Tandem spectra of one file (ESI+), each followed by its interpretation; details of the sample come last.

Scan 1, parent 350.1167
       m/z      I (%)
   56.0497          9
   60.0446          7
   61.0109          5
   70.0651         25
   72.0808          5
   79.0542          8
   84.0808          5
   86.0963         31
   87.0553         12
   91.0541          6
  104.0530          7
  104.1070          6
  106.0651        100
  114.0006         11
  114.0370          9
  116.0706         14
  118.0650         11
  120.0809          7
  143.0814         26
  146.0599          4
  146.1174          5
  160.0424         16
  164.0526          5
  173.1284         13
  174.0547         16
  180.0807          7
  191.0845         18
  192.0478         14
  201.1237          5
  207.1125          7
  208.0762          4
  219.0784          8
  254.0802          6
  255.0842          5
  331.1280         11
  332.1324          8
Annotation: Tentatively Ampicillin, CC1(C)SC2C(NC(=O)C(N)c3ccccc3)C(=O)N2C1C(=O)O or a related isomer (C16H19N3O4S, [M+H]+). Retention 223 s.
Peaks:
56.0497: C3H6N+
60.0446: C2H6NO+
61.0109: C2H5S+
70.0651: C4H8N+
72.0808: C4H10N+
79.0542: C6H7+
84.0808: C5H10N+
86.0963: C5H12N+
87.0553: C3H7N2O+
91.0541: C7H7+
104.0530: C4H10NS+
104.1070: C5H14NO+
106.0651: C7H8N+
114.0006: C4H4NOS+
114.0370: C5H8NS+
116.0706: C5H10NO2+
118.0650: C8H8N+
120.0809: C8H10N+
143.0814: C6H11N2O2+
160.0424: C6H10NO2S+
164.0526: C9H10NS+
174.0547: C10H8NO2+
192.0478: C10H10NOS+
207.1125: C11H15N2O2+
254.0802: C15H12NO3+ (CH8N2OS lost)
Structure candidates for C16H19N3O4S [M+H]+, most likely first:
54% Ampicillin, CC1(C)SC2C(NC(=O)C(N)c3ccccc3)C(=O)N2C1C(=O)O
7% CC1(C)SC(=O)C(NC(=O)C(N)c2ccccc2)=CNC1C(=O)O
39% none of these

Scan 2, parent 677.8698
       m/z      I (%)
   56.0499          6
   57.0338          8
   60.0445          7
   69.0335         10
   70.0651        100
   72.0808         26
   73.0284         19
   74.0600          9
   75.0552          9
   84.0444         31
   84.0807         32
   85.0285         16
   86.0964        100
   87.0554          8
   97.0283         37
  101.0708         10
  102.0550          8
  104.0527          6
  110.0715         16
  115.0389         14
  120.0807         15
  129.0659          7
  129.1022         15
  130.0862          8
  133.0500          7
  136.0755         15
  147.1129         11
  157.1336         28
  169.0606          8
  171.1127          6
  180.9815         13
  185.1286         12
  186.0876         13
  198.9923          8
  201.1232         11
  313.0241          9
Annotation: Fragments with one fitting formula: 171.1127 C8H15N2O2+, 169.0606 C7H9N2O3+, 157.1336 C8H17N2O+, 147.1129 C6H15N2O2+, 136.0755 C8H10NO+, 130.0862 C6H12NO2+, 129.1022 C6H13N2O+, 129.0659 C5H9N2O2+, 120.0807 C8H10N+, 115.0389 C5H7O3+, 110.0715 C5H8N3+, 102.0550 C4H8NO2+, 101.0708 C4H9N2O+, 97.0283 C5H5O2+, 87.0554 C3H7N2O+, 86.0964 C5H12N+, 85.0285 C4H5O2+, 84.0807 C5H10N+, 84.0444 C4H6NO+, 75.0552 C2H7N2O+, 74.0600 C3H8NO+, 73.0284 C3H5O2+, 72.0808 C4H10N+, 70.0651 C4H8N+, 69.0335 C4H5O+, 60.0445 C2H6NO+, 57.0338 C3H5O+, 56.0499 C3H6N+. Commonly read as 136.0755 (tyrosine immonium), 110.0715 (histidine immonium), 86.0964 (leucine or isoleucine immonium), though other structures fit. Formula: undetermined. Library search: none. Retention 225 s.

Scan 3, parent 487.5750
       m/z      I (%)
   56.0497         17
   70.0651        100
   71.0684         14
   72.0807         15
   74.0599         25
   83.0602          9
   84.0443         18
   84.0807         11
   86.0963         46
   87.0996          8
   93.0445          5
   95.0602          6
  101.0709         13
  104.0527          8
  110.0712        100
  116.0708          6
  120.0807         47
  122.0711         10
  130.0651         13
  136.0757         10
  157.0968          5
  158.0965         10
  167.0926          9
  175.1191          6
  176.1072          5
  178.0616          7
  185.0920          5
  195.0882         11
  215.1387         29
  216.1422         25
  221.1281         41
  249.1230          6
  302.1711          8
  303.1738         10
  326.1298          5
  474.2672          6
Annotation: Fragments with one fitting formula: 167.0926 C7H11N4O+, 158.0965 C11H12N+, 157.0968 C7H13N2O2+, 136.0757 C8H10NO+, 130.0651 C9H8N+, 122.0711 C6H8N3+, 120.0807 C8H10N+, 116.0708 C5H10NO2+, 110.0712 C5H8N3+, 101.0709 C4H9N2O+, 95.0602 C5H7N2+, 86.0963 C5H12N+, 84.0807 C5H10N+, 84.0443 C4H6NO+, 83.0602 C4H7N2+, 74.0599 C3H8NO+, 72.0807 C4H10N+, 70.0651 C4H8N+, 56.0497 C3H6N+. Commonly read as 120.0807 (phenylalanine immonium), 110.0712 (histidine immonium), 86.0963 (leucine or isoleucine immonium), though other structures fit. Formula: undetermined. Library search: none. Retention 225 s.

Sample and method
Source: Mus musculus
Mass spectrometer: Q Exactive
Preparation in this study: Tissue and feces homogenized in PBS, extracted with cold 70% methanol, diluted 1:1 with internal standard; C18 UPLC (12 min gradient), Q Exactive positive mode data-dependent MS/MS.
Material: cecum
Extract: 70% methanol
Title: BAAT knockout mouse metabolome
MassIVE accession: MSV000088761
